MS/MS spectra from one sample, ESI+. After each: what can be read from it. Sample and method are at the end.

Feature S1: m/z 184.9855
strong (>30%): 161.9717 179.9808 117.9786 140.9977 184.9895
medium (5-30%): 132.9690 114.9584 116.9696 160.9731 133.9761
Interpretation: Reads as inorganic or metal-containing ion. (p = 0.80). Retention 10.0 min.

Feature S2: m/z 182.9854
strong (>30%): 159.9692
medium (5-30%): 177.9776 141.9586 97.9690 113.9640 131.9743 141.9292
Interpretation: Reads as inorganic or metal-containing ion. (p = 0.80). Retention 10.0 min.

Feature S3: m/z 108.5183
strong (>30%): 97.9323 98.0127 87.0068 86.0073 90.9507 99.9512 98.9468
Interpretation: Reads as inorganic or metal-containing ion. A better scan would help confirm this. (p = 0.71). Retention 10.0 min.

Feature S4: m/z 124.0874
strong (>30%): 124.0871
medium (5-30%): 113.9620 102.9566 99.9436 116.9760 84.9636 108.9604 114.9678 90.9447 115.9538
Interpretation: Tentative composition C6H10N3+. A better scan would help confirm this. Retention 10.0 min.

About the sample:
Sample origin: Homo sapiens
MS platform: maXis
Preparation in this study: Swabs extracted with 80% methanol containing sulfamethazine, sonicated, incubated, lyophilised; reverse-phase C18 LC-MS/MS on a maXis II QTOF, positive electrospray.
Sample metadata: extract: 80% methanol; treatment: decomposition of donor body outdoors; method: reverse phase C18, positive ESI, maXis II; material: skin swab; clinical group: deceased
Data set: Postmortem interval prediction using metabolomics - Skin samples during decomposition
